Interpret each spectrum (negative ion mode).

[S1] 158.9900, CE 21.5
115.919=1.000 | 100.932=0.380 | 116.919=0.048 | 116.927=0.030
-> Likely inorganic or metal-containing ion. Confidence 0.80. The spectrum may be mixed. Retention 32.2 min.

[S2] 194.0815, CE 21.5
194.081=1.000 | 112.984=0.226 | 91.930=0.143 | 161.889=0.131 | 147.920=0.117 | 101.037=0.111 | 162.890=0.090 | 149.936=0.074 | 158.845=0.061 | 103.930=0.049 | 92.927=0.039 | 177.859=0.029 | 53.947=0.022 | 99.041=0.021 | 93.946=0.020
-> Likely inorganic or metal-containing ion. This scan alone may not settle the call. Confidence 0.78. The spectrum may be mixed. Retention 32.2 min.

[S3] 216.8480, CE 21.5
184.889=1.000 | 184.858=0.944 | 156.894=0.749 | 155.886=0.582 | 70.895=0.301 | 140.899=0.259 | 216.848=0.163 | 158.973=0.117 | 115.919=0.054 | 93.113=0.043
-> Likely inorganic or metal-containing ion. Confidence 0.80. The spectrum may be mixed. Retention 32.2 min.

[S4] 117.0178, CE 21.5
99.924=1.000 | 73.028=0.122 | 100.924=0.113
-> Likely inorganic or metal-containing ion. Confidence 0.80. The spectrum may be mixed. Retention 32.2 min.

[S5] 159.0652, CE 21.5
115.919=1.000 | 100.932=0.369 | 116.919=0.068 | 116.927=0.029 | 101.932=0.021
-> Likely inorganic or metal-containing ion. Confidence 0.80. The spectrum may be mixed. Retention 32.2 min.

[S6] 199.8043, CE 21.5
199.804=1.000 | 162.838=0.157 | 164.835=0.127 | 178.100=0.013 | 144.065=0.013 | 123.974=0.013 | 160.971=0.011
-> Likely inorganic or metal-containing ion. This scan alone may not settle the call. Confidence 0.78. Retention 32.2 min.

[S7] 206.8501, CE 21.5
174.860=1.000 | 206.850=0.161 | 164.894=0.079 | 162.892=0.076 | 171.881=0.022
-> Likely inorganic or metal-containing ion. Confidence 0.80. Retention 32.2 min.

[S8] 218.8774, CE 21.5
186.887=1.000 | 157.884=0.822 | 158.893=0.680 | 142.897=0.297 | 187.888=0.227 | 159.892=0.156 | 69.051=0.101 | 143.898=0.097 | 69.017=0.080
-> Likely inorganic or metal-containing ion. Confidence 0.80. Retention 32.2 min.

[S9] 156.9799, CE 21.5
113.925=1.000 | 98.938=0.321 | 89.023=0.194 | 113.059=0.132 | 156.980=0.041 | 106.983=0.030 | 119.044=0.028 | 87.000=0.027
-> Likely inorganic or metal-containing ion. Confidence 0.80. The spectrum may be mixed. Retention 32.2 min.

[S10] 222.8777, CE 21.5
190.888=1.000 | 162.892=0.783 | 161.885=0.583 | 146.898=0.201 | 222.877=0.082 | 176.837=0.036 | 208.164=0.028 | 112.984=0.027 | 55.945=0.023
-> Likely inorganic or metal-containing ion. Confidence 0.80. Retention 32.2 min.

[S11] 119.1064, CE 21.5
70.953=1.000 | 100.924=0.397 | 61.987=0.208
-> Likely inorganic or metal-containing ion. This scan alone may not settle the call. Confidence 0.78. The spectrum may be mixed. Retention 32.2 min.

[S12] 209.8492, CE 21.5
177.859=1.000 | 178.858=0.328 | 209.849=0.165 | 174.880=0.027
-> Likely inorganic or metal-containing ion. This scan alone may not settle the call. Confidence 0.78. Retention 32.2 min.

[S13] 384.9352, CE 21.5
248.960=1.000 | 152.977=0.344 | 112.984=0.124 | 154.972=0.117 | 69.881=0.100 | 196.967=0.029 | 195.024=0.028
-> Likely inorganic or metal-containing ion. Confidence 0.80. Retention 32.2 min.

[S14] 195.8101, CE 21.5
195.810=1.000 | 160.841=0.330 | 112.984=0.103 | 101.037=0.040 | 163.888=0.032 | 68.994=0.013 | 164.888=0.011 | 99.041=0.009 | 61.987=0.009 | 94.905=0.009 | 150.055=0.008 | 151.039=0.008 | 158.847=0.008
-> Likely inorganic or metal-containing ion. Confidence 0.80. Retention 32.2 min.

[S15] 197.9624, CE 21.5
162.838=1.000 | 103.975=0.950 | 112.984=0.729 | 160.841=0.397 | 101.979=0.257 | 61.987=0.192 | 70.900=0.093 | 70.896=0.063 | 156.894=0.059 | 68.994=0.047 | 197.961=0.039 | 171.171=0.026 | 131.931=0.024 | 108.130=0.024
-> Likely inorganic or metal-containing ion. Confidence 0.80. The spectrum may be mixed. Retention 32.2 min.

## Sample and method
Organism or sample type: Solanum lycopersicum
Acquired on: Thermo Q Exactive Plus Orbitrap
Study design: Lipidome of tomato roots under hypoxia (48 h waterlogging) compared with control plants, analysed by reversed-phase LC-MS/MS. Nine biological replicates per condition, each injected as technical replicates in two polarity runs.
Strain: Moneymaker
Extract: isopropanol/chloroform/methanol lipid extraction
Method: C30 reversed phase, negative mode
Treatment: hypoxia (48 h waterlogging)
Material: roots
Project: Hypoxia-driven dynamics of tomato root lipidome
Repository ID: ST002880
